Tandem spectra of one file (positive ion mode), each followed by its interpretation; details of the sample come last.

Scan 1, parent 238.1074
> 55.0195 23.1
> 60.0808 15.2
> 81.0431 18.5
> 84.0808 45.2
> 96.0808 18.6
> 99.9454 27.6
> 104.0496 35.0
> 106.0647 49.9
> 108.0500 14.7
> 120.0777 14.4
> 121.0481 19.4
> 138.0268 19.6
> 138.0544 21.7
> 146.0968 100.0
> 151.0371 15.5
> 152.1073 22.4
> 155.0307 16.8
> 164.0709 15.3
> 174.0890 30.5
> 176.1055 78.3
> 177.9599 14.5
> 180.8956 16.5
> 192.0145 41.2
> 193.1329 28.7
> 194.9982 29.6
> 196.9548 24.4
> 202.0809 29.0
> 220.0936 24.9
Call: Ion C12H16NO4+, likely [M+H]+ of C12H15NO4; structure open. (p = 0.79).
Possible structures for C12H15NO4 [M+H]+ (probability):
CCCN1CC23C=CC(O2)C(C(=O)O)C3C1=O (0.13)
O=C(O)CCC12CCC(=O)C=C1NC(=O)CC2 (0.04)
not listed (0.83)
Peak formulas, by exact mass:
176.1055 C11H14NO+
164.0709 C9H10NO2+
152.1073 C9H14NO+
146.0968 C10H12N+
138.0544 C7H8NO2+
106.0647 C7H8N+
104.0496 C7H6N+
96.0808 C6H10N+
84.0808 C5H10N+
60.0808 C3H10N+

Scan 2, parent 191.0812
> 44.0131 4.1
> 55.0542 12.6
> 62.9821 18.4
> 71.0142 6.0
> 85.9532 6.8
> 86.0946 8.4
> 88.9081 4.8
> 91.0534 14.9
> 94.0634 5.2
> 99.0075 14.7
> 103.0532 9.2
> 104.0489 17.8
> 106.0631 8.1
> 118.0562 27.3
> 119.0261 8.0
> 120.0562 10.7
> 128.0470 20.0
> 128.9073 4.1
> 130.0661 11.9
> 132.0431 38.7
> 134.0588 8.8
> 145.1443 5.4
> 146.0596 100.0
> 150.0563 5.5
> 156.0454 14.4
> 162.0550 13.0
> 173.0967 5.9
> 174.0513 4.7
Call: Ion C10H11N2O2+, likely [M+H]+ of C10H10N2O2; structure open. (p = 0.90).
Possible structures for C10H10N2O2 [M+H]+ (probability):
2-(2-hydroxy-3H-indol-3-yl)acetamide, NC(=O)CC1C(O)=Nc2ccccc21 (0.34)
2-hydroxy-3,4-dihydroquinoline-4-carboxamide, NC(=O)C1CC(O)=Nc2ccccc21 (0.04)
not listed (0.62)
Peak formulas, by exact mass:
162.0550 C9H8NO2+
146.0596 C9H8NO+
134.0588 C8H8NO+
132.0431 C8H6NO+
130.0661 C9H8N+
120.0562 C8H8O+•
104.0489 C7H6N+
103.0532 C8H7+
91.0534 C7H7+
55.0542 C4H7+
44.0131 CH2NO+

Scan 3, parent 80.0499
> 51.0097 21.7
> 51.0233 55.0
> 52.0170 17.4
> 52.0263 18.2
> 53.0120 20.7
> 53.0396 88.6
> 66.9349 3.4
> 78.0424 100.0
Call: Composition C5H6N+; not identified further. (p = 0.99).
Peak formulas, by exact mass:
53.0396 C4H5+
52.0170 C3H2N+
51.0233 C4H3+
51.0097 C3HN+•

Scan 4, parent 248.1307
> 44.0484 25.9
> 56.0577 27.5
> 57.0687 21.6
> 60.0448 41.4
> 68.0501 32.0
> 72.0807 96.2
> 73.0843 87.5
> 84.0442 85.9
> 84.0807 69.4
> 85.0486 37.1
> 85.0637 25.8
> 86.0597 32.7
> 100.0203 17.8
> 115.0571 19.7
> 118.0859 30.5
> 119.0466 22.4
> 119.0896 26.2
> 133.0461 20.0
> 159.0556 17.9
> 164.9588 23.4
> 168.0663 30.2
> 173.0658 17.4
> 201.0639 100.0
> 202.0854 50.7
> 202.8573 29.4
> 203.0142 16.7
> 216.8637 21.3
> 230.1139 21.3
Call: By mass alone: 118.0859 C5H12NO2+, 86.0597 C4H8NO+, 84.0807 C5H10N+, 84.0442 C4H6NO+, 72.0807 C4H10N+, 68.0501 C4H6N+, 60.0448 C2H6NO+, 57.0687 C4H9+, 44.0484 C2H6N+. Commonly read as 84.0807 (lysine or pipecolate immonium), 84.0442 (glutamate or glutamine fragment), though other structures fit. Formula: undetermined. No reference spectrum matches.

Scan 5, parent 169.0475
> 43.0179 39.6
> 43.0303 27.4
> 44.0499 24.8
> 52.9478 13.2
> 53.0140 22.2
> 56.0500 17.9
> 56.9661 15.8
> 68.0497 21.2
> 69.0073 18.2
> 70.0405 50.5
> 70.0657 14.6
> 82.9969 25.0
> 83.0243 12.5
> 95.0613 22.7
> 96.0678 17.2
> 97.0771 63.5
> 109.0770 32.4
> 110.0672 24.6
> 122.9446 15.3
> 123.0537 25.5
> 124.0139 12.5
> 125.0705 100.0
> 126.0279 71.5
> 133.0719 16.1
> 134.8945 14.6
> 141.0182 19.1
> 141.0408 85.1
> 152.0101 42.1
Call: By mass alone: 95.0613 C5H7N2+, 53.0140 C2HN2+, 43.0179 C2H3O+. Formula: undetermined. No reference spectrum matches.

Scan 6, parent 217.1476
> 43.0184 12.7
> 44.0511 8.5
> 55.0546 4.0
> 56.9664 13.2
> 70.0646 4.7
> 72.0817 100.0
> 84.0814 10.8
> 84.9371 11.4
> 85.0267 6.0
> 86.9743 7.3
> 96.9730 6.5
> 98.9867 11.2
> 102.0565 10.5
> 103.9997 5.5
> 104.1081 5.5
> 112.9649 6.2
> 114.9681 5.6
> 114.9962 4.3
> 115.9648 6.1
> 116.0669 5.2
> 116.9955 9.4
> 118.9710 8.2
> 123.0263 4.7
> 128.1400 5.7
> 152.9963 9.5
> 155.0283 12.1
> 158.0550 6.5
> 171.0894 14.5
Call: By mass alone: 84.0814 C5H10N+, 72.0817 C4H10N+. Formula: undetermined. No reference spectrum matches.

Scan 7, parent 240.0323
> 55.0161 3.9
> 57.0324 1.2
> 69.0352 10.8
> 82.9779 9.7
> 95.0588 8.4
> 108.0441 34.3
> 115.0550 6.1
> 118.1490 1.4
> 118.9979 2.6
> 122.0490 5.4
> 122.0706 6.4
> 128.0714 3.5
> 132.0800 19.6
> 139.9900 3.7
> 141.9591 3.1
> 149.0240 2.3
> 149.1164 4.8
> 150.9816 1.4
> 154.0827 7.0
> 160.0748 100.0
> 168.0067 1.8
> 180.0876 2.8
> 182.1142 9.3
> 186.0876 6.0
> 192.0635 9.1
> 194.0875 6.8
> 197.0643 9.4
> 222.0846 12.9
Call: Ion C10H10NO4S+, likely [M+H]+ of C10H9NO4S; structure open. (p = 0.80).
Peak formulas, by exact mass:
160.0748 C10H10NO+
132.0800 C9H10N+
115.0550 C9H7+
108.0441 C6H6NO+

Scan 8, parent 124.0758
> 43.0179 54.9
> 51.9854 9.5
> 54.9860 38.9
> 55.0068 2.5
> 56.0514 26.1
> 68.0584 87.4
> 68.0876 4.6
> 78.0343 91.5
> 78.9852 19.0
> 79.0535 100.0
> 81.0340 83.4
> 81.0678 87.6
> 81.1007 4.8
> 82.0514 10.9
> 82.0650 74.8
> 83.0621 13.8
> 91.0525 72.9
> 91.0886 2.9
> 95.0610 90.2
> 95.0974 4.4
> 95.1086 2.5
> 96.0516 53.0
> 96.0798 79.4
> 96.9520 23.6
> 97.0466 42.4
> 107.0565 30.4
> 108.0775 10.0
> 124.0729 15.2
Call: Ion C7H10NO+, likely [M+H]+ of C7H9NO; structure open. Some main peaks are unassigned, so the spectrum may be mixed.

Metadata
Sample origin: Homo sapiens
MS platform: 6545 Q-TOF LC/MS
Project: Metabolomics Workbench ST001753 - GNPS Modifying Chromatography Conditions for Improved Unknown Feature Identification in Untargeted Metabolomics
